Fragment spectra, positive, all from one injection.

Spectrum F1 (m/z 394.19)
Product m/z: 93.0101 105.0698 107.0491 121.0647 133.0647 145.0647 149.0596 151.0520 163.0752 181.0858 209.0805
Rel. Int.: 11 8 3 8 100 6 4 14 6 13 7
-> By mass alone: 121.0647 C8H9O+, 105.0698 C8H9+. Elutes at 7.2 min.

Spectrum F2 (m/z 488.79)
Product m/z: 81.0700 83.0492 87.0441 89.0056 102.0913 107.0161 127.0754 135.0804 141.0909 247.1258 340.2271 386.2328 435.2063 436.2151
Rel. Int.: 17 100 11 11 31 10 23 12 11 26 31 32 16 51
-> By mass alone: 141.0909 C8H13O2+, 135.0804 C9H11O+, 127.0754 C7H11O2+, 102.0913 C5H12NO+, 87.0441 C4H7O2+, 83.0492 C5H7O+, 81.0700 C6H9+. Elutes at 7.2 min.

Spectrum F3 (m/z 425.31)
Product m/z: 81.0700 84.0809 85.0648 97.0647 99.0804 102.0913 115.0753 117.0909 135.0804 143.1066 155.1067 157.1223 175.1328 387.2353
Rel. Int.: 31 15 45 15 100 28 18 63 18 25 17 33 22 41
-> By mass alone: 157.1223 C9H17O2+, 155.1067 C9H15O2+, 143.1066 C8H15O2+, 135.0804 C9H11O+, 117.0909 C6H13O2+, 115.0753 C6H11O2+, 102.0913 C5H12NO+, 99.0804 C6H11O+, 97.0647 C6H9O+, 85.0648 C5H9O+, 84.0809 C5H10N+, 81.0700 C6H9+. Elutes at 7.2 min.

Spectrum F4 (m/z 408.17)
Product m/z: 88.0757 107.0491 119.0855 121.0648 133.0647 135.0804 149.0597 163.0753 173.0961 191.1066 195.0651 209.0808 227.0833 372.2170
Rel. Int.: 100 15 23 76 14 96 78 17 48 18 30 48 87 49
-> By mass alone: 135.0804 C9H11O+, 121.0648 C8H9O+, 119.0855 C9H11+, 107.0491 C7H7O+, 88.0757 C4H10NO+. Elutes at 7.2 min.

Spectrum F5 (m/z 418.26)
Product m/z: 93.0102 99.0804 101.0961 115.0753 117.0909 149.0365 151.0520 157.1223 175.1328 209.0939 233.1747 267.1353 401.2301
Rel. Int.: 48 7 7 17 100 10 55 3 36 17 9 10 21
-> By mass alone: 117.0909 C6H13O2+, 115.0753 C6H11O2+, 101.0961 C6H13O+, 99.0804 C6H11O+. Elutes at 7.2 min.

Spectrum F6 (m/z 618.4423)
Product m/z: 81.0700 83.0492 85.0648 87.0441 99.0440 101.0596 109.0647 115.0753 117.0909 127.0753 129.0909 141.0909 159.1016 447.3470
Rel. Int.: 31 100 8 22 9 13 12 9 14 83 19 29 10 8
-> By mass alone: 159.1016 C8H15O3+, 141.0909 C8H13O2+, 129.0909 C7H13O2+, 127.0753 C7H11O2+, 117.0909 C6H13O2+, 115.0753 C6H11O2+, 109.0647 C7H9O+, 101.0596 C5H9O2+, 99.0440 C5H7O2+, 87.0441 C4H7O2+, 85.0648 C5H9O+, 83.0492 C5H7O+, 81.0700 C6H9+. Elutes at 7.2 min.

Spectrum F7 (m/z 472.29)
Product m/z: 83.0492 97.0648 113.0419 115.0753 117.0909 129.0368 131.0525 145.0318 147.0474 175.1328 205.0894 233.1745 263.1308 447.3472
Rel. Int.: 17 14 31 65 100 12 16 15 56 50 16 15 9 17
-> By mass alone: 117.0909 C6H13O2+, 115.0753 C6H11O2+, 97.0648 C6H9O+, 83.0492 C5H7O+. Elutes at 7.3 min.

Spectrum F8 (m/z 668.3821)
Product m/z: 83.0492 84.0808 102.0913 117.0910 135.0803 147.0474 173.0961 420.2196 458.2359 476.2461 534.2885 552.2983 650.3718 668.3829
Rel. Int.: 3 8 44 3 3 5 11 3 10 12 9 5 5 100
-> By mass alone: 135.0803 C9H11O+, 117.0910 C6H13O2+, 102.0913 C5H12NO+, 84.0808 C5H10N+, 83.0492 C5H7O+. Often a marker: 84.0808 (lysine or pipecolate immonium); isomers are possible. Elutes at 7.3 min.

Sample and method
Source given for the study: environmental samples
Acquired on: Q Exactive
Study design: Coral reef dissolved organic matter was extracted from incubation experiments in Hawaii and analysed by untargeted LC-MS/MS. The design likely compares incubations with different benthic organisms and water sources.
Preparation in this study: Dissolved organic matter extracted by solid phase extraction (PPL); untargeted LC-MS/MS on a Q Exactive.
Extract: solid phase extraction PPL
Material: coral reef dissolved organic matter (PPL extract)
Setting: coral reef incubation experiment
Dataset: Coral reef DOM - REACTOME Hawaii 2017
MassIVE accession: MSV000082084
